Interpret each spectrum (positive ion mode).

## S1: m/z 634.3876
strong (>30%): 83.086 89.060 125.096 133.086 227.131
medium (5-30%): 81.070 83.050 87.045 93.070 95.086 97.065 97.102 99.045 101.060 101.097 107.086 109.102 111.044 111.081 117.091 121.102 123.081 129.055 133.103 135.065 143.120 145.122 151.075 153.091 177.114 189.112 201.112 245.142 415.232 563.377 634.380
Fragments with one fitting formula: 129.055 C6H9O3+, 123.081 C8H11O+, 121.102 C9H13+, 117.091 C6H13O2+, 111.081 C7H11O+, 111.044 C6H7O2+, 109.102 C8H13+, 107.086 C8H11+, 101.097 C6H13O+, 101.060 C5H9O2+, 99.045 C5H7O2+, 97.102 C7H13+, 97.065 C6H9O+, 95.086 C7H11+, 93.070 C7H9+, 89.060 C4H9O2+, 87.045 C4H7O2+, 83.086 C6H11+, 83.050 C5H7O+, 81.070 C6H9+. Possible markers: 89.060 (polyethylene glycol unit). Formula: undetermined. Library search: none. Retention 4.8 min.

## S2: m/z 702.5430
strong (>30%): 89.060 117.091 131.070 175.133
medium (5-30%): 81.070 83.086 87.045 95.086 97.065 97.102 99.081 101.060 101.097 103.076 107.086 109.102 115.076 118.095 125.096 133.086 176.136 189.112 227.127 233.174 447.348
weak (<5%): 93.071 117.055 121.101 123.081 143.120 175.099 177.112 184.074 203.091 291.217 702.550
Fragments with one fitting formula: 131.070 C6H11O3+, 117.091 C6H13O2+, 115.076 C6H11O2+, 109.102 C8H13+, 107.086 C8H11+, 103.076 C5H11O2+, 101.097 C6H13O+, 101.060 C5H9O2+, 99.081 C6H11O+, 97.102 C7H13+, 97.065 C6H9O+, 95.086 C7H11+, 89.060 C4H9O2+, 87.045 C4H7O2+, 83.086 C6H11+, 81.070 C6H9+. Possible markers: 89.060 (polyethylene glycol unit). Formula: undetermined. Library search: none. Retention 4.8 min.

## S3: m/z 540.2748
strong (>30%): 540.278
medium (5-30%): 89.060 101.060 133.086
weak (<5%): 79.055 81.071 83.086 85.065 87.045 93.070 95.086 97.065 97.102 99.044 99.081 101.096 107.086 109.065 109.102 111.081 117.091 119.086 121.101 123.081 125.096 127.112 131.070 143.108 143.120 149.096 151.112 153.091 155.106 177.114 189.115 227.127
Best ion formula, uncertain: C26H42N3O7S+. This spectrum alone may not be enough to confirm it. Retention 4.8 min.
Peaks: 79.055 C6H7+; 81.071 C6H9+; 83.086 C6H11+; 85.065 C5H9O+; 87.045 C4H7O2+; 93.070 C7H9+; 95.086 C7H11+; 97.065 C6H9O+; 97.102 C7H13+; 99.044 C5H7O2+; 99.081 C6H11O+; 101.060 C5H9O2+; 101.096 C6H13O+; 107.086 C8H11+; 109.065 C7H9O+; 109.102 C8H13+; 111.081 C7H11O+; 117.091 C6H13O2+; 119.086 C9H11+; 121.101 C9H13+; 123.081 C8H11O+; 127.112 C8H15O+; 131.070 C6H11O3+; 149.096 C10H13O+; 151.112 C10H15O+; 153.091 C9H13O2+; 155.106 C9H15O2+; 189.115 C12H15NO+•; 227.127 C12H19O4+; 540.278 precursor

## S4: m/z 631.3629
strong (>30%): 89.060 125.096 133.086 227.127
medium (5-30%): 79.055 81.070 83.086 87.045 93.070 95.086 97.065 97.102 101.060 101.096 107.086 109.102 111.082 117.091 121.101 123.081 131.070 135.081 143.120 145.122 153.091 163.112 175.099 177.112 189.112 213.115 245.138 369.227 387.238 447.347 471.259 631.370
Fragments with one fitting formula: 131.070 C6H11O3+, 123.081 C8H11O+, 121.101 C9H13+, 117.091 C6H13O2+, 109.102 C8H13+, 107.086 C8H11+, 101.096 C6H13O+, 101.060 C5H9O2+, 97.102 C7H13+, 97.065 C6H9O+, 95.086 C7H11+, 93.070 C7H9+, 89.060 C4H9O2+, 87.045 C4H7O2+, 83.086 C6H11+, 81.070 C6H9+, 79.055 C6H7+. Possible markers: 89.060 (polyethylene glycol unit). Formula: undetermined. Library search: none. Retention 4.8 min.

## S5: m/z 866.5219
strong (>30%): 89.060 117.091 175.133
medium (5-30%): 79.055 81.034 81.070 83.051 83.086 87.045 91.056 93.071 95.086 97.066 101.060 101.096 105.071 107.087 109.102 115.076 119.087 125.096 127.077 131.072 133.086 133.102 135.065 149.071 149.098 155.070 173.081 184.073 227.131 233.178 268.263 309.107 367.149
Fragments with one fitting formula: 117.091 C6H13O2+, 115.076 C6H11O2+, 101.096 C6H13O+, 101.060 C5H9O2+, 95.086 C7H11+, 89.060 C4H9O2+, 87.045 C4H7O2+, 83.086 C6H11+, 81.070 C6H9+, 81.034 C5H5O+, 79.055 C6H7+. Possible markers: 89.060 (polyethylene glycol unit). Formula: undetermined. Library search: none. Retention 4.8 min.

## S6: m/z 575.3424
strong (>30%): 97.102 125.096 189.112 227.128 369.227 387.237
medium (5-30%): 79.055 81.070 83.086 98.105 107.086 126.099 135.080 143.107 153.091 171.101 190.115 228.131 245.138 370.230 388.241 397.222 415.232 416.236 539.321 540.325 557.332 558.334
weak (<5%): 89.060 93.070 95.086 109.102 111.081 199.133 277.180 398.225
Best ion formula, uncertain: C29H51O11+. Retention 4.9 min.
Peaks: 79.055 C6H7+; 81.070 C6H9+; 83.086 C6H11+; 89.060 C4H9O2+; 93.070 C7H9+; 97.102 C7H13+; 107.086 C8H11+; 109.102 C8H13+; 135.080 C9H11O+; 143.107 C8H15O2+; 153.091 C9H13O2+; 171.101 C9H15O3+; 189.112 C9H17O4+; 227.128 C12H19O4+; 245.138 C12H21O5+; 369.227 C20H33O6+; 387.237 C20H35O7+; 397.222 C21H33O7+; 415.232 C21H35O8+; 539.321 C29H47O9+; 557.332 C29H49O10+

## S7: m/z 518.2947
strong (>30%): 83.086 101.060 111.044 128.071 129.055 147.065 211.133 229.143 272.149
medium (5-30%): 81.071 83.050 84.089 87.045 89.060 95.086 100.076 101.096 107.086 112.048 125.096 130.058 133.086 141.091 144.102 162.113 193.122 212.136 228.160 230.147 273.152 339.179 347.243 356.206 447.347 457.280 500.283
Formula candidates: C25H44NO10+ (score 0.84, explains 97%). The first would be C25H43NO10 as [M+H]+. Assuming C25H44NO10+: fragments: 500.283 C25H42NO9+, 457.280 C24H41O8+, 356.206 C18H30NO6+, 347.243 C18H35O6+, 339.179 C18H27O6+, 272.149 C13H22NO5+, 229.143 C12H21O4+, 228.160 C12H22NO3+, 211.133 C12H19O3+, 193.122 C12H17O2+, 162.113 C7H16NO3+, 147.065 C6H11O4+, 144.102 C7H14NO2+, 141.091 C8H13O2+, 129.055 C6H9O3+, 128.071 C6H10NO2+, 111.044 C6H7O2+, 107.086 C8H11+, 101.096 C6H13O+, 101.060 C5H9O2+, 100.076 C5H10NO+, 95.086 C7H11+, 89.060 C4H9O2+, 87.045 C4H7O2+, 83.086 C6H11+, 83.050 C5H7O+, 81.071 C6H9+. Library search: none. Retention 4.8 min.

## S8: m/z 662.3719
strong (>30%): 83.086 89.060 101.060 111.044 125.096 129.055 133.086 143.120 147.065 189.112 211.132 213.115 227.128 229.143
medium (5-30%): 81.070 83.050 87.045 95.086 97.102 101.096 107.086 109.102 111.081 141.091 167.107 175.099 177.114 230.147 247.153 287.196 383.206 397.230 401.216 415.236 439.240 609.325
Fragments with one fitting formula: 129.055 C6H9O3+, 111.081 C7H11O+, 111.044 C6H7O2+, 109.102 C8H13+, 107.086 C8H11+, 101.096 C6H13O+, 101.060 C5H9O2+, 97.102 C7H13+, 95.086 C7H11+, 89.060 C4H9O2+, 87.045 C4H7O2+, 83.086 C6H11+, 83.050 C5H7O+, 81.070 C6H9+. Possible markers: 89.060 (polyethylene glycol unit). Formula candidates: C32H56NO13+ (score 0.11, explains 95%). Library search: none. Retention 4.8 min.

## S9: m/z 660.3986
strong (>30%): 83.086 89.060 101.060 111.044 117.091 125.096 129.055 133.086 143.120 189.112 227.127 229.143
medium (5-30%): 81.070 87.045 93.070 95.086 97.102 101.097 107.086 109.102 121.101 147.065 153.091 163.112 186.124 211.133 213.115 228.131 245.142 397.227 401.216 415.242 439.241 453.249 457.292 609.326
Fragments with one fitting formula: 121.101 C9H13+, 117.091 C6H13O2+, 111.044 C6H7O2+, 109.102 C8H13+, 107.086 C8H11+, 101.097 C6H13O+, 101.060 C5H9O2+, 97.102 C7H13+, 95.086 C7H11+, 93.070 C7H9+, 89.060 C4H9O2+, 87.045 C4H7O2+, 83.086 C6H11+, 81.070 C6H9+. Possible markers: 89.060 (polyethylene glycol unit). Formula: undetermined. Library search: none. Retention 4.8 min.

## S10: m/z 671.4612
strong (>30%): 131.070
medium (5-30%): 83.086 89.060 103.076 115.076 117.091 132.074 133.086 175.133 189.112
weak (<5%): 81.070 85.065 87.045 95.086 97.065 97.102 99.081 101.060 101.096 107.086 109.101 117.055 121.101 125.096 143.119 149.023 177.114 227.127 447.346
Fragments with one fitting formula: 117.091 C6H13O2+, 115.076 C6H11O2+, 103.076 C5H11O2+, 89.060 C4H9O2+, 83.086 C6H11+. Possible markers: 89.060 (polyethylene glycol unit). Formula candidates: C37H68O8P+ (score 0.15, explains 95%); C32H68N2O10P+ (score 0.09, explains 95%). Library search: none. Retention 4.8 min.

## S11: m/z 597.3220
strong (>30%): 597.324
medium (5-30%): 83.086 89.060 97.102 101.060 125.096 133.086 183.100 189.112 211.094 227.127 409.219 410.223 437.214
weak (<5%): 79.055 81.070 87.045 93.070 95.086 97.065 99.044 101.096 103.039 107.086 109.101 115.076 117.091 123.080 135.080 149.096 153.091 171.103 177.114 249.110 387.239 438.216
Best ion formula, uncertain: C29H50NaO11+. Retention 4.9 min.
Peaks: 79.055 C6H7+; 81.070 C6H9+; 83.086 C6H11+; 87.045 C4H7O2+; 89.060 C4H9O2+; 93.070 C7H9+; 95.086 C7H11+; 97.065 C6H9O+; 97.102 C7H13+; 99.044 C5H7O2+; 101.060 C5H9O2+; 101.096 C6H13O+; 103.039 C4H7O3+; 107.086 C8H11+; 109.101 C8H13+; 115.076 C6H11O2+; 117.091 C6H13O2+; 123.080 C8H11O+; 135.080 C9H11O+; 149.096 C10H13O+; 153.091 C9H13O2+; 183.100 C8H16NaO3+; 189.112 C9H17O4+; 211.094 C9H16NaO4+; 227.127 C12H19O4+; 249.110 C12H18NaO4+; 387.239 C20H35O7+; 409.219 C20H34NaO7+; 437.214 C21H34NaO8+; 597.324 precursor

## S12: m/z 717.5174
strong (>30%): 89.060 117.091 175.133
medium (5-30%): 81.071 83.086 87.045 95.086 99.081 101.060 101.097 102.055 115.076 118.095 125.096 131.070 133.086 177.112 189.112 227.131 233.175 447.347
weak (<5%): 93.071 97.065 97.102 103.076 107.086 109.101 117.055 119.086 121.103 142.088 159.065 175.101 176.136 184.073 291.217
Fragments with one fitting formula: 117.091 C6H13O2+, 115.076 C6H11O2+, 102.055 C4H8NO2+, 101.097 C6H13O+, 101.060 C5H9O2+, 99.081 C6H11O+, 95.086 C7H11+, 89.060 C4H9O2+, 87.045 C4H7O2+, 83.086 C6H11+, 81.071 C6H9+. Possible markers: 89.060 (polyethylene glycol unit). Formula candidates: C38H74N2O8P+ (score 0.26, explains 96%). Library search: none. Retention 4.8 min.

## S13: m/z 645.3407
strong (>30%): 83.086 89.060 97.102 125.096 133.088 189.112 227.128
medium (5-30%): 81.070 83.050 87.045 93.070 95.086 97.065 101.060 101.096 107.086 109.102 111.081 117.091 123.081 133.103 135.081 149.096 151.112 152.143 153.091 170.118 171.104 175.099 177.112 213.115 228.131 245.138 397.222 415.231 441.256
Fragments with one fitting formula: 152.143 C10H18N+, 123.081 C8H11O+, 117.091 C6H13O2+, 111.081 C7H11O+, 109.102 C8H13+, 107.086 C8H11+, 101.096 C6H13O+, 101.060 C5H9O2+, 97.102 C7H13+, 97.065 C6H9O+, 95.086 C7H11+, 93.070 C7H9+, 89.060 C4H9O2+, 87.045 C4H7O2+, 83.086 C6H11+, 83.050 C5H7O+, 81.070 C6H9+. Possible markers: 89.060 (polyethylene glycol unit). Formula: undetermined. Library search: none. Retention 4.8 min.

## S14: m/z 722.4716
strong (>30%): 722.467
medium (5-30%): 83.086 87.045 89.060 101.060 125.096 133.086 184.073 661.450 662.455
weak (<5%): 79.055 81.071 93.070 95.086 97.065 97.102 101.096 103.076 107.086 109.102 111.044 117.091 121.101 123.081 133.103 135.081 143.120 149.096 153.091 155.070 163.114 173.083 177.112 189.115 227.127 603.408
Fragments with one fitting formula: 149.096 C10H13O+, 123.081 C8H11O+, 121.101 C9H13+, 117.091 C6H13O2+, 111.044 C6H7O2+, 109.102 C8H13+, 107.086 C8H11+, 103.076 C5H11O2+, 101.096 C6H13O+, 101.060 C5H9O2+, 97.102 C7H13+, 97.065 C6H9O+, 95.086 C7H11+, 93.070 C7H9+, 89.060 C4H9O2+, 87.045 C4H7O2+, 83.086 C6H11+, 81.071 C6H9+, 79.055 C6H7+. Possible markers: 89.060 (polyethylene glycol unit). Formula candidates: C40H69NO8P+ (score 0.13, explains 100%). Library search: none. Retention 4.8 min.

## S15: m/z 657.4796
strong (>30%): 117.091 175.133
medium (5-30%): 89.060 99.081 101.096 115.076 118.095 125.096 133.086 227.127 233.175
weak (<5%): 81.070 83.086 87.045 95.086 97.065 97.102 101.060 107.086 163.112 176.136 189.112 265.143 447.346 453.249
Likely PPG (11), CC(O)COC(C)COC(C)COC(C)COC(C)COC(C)COC(C)COC(C)COC(C)COC(C)COC(C)CO (C33H68O12, [M+H]+). This scan alone may not settle the call. Retention 4.8 min.
Chance of each structure for C33H68O12 [M+H]+: PPG (11), CC(O)COC(C)COC(C)COC(C)COC(C)COC(C)COC(C)COC(C)COC(C)COC(C)COC(C)CO (80%); not listed (20%)
Peaks: 89.060 C4H9O2+ from *COC(C)CO; 97.065 C6H9O+; 99.081 C6H11O+; 101.096 C6H13O+; 115.076 C6H11O2+; 117.091 C6H13O2+; 175.133 C9H19O3+; 189.112 C9H17O4+; 227.127 C12H19O4+; 233.175 C12H25O4+

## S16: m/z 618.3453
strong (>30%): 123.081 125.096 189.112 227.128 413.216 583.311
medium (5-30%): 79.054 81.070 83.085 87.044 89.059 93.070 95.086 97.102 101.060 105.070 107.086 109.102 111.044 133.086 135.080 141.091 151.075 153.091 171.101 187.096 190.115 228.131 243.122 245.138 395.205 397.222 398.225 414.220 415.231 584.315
Mass differences fit H2O + NH3 to 583.311. Fragments with one fitting formula: 123.081 C8H11O+, 111.044 C6H7O2+, 109.102 C8H13+, 107.086 C8H11+, 105.070 C8H9+, 101.060 C5H9O2+, 97.102 C7H13+, 95.086 C7H11+, 93.070 C7H9+, 89.059 C4H9O2+, 87.044 C4H7O2+, 83.085 C6H11+, 81.070 C6H9+, 79.054 C6H7+. Possible markers: 89.059 (polyethylene glycol unit). Formula: undetermined. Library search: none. Retention 4.8 min.

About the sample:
Sample origin: Homo sapiens
Instrument: Q Exactive
Preparation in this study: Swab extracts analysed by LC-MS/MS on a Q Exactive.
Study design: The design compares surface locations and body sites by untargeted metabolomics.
Material: skin swab
Dataset: MS Human habitat Group 3
Accession: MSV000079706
